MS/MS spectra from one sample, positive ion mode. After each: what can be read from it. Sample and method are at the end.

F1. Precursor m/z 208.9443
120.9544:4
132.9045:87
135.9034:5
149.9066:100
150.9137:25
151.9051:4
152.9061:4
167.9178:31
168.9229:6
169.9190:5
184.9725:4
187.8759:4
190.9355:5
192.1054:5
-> Reads as inorganic or metal-containing ion. Estimated probability 0.80. Elutes at 863 s. Collision energy 15.

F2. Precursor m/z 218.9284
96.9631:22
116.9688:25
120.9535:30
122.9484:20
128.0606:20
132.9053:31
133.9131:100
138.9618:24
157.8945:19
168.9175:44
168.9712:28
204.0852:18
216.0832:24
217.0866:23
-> Precursor loses HPO3 to 138.9618, H3PO4 to 120.9535. Formula: undetermined. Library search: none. Elutes at 863 s. Collision energy 15.

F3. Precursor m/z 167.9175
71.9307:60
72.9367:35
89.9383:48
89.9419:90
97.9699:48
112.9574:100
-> Reads as inorganic or metal-containing ion. Estimated probability 0.80. Elutes at 866 s. Collision energy 15.

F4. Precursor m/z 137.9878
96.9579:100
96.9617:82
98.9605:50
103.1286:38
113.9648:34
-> Reads as inorganic or metal-containing ion. This scan alone may not settle the call. Estimated probability 0.78. Elutes at 870 s. Collision energy 15.

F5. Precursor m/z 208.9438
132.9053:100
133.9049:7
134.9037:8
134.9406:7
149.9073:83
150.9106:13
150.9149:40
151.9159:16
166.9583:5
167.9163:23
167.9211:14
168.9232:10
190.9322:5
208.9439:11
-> Reads as inorganic or metal-containing ion. Estimated probability 0.80. Elutes at 871 s. Collision energy 15.

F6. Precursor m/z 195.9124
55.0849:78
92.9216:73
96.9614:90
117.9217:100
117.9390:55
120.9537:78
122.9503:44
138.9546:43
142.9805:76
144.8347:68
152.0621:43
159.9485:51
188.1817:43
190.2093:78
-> Formula: undetermined. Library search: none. Elutes at 873 s. Collision energy 15.

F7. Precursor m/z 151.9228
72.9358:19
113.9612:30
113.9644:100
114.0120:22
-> Reads as inorganic or metal-containing ion. This scan alone may not settle the call. Estimated probability 0.78. Elutes at 874 s. Collision energy 15.

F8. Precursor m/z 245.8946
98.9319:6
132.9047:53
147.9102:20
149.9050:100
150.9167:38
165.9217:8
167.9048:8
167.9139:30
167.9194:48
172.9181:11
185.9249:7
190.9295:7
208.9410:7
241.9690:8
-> Reads as inorganic or metal-containing ion. Estimated probability 0.80. Elutes at 874 s. Collision energy 15.

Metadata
MS platform: Waters SYNAPT G2-S
